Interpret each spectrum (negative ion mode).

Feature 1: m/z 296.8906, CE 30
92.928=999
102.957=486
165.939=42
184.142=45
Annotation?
Likely salt cluster ion: C3H3O6Cl2Na4-. Confidence 0.94. The spectrum may be mixed. It comes off at 936 s.

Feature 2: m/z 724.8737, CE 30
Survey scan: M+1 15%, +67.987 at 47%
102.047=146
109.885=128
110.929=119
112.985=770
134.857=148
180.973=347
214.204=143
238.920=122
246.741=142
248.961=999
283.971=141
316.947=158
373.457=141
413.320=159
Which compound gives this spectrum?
Likely salt cluster ion: C11H7O18F6Na8-. Confidence 0.87. It comes off at 937 s.

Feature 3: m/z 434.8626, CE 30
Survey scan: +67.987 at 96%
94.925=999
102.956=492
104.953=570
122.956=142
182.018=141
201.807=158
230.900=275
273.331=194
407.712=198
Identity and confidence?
Likely inorganic or metal-containing ion. Confidence 0.80. It comes off at 937 s.

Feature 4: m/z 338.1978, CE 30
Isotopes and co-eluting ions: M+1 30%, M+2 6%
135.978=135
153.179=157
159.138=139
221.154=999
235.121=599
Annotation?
Ion formula probably C18H28NO5-. This scan alone may not settle the call. Confidence 0.73. It comes off at 937 s.
Annotated peaks: m/z 235.121 C13H17NO3-• | m/z 221.154 C14H21O2- (C4H7NO3 lost)

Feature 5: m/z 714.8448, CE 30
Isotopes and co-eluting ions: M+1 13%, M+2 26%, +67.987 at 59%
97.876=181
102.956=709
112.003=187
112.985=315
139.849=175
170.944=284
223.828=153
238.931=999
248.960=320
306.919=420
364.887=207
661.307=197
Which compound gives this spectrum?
Likely salt cluster ion: C10H10O20ClNa10-. Confidence 0.77. It comes off at 938 s.

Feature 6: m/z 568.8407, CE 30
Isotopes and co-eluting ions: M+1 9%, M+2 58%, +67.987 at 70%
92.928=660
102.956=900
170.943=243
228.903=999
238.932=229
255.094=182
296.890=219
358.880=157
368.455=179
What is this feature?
Likely inorganic or metal-containing ion. Confidence 0.80. It comes off at 938 s.

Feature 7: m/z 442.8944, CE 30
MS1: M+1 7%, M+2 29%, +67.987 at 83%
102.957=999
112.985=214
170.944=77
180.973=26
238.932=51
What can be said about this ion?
Likely inorganic or metal-containing ion. Confidence 0.80. It comes off at 938 s.

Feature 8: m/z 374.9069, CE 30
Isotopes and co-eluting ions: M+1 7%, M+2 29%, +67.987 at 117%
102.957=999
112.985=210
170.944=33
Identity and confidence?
Likely salt cluster ion: C5H5O10ClNa5-. Confidence 0.97. It comes off at 938 s.

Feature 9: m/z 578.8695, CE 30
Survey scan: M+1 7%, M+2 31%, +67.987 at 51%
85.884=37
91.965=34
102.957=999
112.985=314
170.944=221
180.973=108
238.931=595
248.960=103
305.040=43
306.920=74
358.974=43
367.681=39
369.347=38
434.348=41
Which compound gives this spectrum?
Likely inorganic or metal-containing ion. Confidence 0.80. It comes off at 938 s.

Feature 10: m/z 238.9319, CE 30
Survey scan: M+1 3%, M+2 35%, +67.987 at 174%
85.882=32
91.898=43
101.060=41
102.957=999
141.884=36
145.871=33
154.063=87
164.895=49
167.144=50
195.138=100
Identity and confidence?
Likely inorganic or metal-containing ion. This scan alone may not settle the call. Confidence 0.78. It comes off at 939 s.

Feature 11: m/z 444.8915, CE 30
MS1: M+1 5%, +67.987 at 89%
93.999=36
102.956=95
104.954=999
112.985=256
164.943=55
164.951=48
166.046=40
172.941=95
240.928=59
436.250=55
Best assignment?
Likely inorganic or metal-containing ion. Confidence 0.80. It comes off at 939 s.

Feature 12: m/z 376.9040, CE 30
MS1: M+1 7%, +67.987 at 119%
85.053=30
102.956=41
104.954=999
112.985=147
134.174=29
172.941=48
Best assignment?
Likely inorganic or metal-containing ion. Confidence 0.80. It comes off at 939 s.

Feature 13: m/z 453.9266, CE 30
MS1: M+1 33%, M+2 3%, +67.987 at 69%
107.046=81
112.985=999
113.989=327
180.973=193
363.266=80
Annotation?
Likely inorganic or metal-containing ion. Confidence 0.80. It comes off at 939 s.

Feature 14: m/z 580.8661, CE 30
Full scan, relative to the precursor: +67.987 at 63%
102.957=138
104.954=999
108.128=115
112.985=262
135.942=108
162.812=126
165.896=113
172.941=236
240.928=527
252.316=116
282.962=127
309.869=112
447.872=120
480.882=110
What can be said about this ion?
Likely inorganic or metal-containing ion. Confidence 0.80. It comes off at 939 s.

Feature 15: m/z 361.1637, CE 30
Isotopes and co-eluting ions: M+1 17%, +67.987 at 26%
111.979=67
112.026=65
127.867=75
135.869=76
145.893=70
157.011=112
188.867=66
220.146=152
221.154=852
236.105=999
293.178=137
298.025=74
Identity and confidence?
Tentatively CC(C)(C)C1=CC(O)(CCC(=O)O)C=C(C(C)(C)C)C1=O (C17H26O4, [M-H+HCOONa]-). This ion alone may not settle the call. Confidence 0.61. It comes off at 939 s.
Annotated peaks: m/z 236.105 C13H16O4-• | m/z 221.154 C14H21O2- (C4H5NaO4 lost) | m/z 220.146 C14H20O2-• | m/z 157.011 C4H6NaO5-

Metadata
Source: Helicoverpa armigera
Mass spectrometer: Thermo Fusion Tribrid Orbitrap
Treatment: artificial diet (control)
Time: early response (0.5-6 h)
Medium: artificial diet
Material: whole larvae
Method: negative mode
This injection: sample source: Early
Title: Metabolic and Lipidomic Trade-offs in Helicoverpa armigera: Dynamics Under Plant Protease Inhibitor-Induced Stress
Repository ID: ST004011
